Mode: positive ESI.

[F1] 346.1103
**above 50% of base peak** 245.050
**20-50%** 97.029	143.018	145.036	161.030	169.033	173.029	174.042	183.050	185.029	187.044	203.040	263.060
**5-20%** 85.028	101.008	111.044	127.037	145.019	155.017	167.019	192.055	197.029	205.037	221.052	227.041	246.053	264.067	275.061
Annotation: Unassigned. Retention 0.2 min.

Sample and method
Organism: Homo sapiens
MS platform: maXis
Clinical group: preterm infant
Method: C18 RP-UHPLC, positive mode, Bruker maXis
Material: infant stool
Data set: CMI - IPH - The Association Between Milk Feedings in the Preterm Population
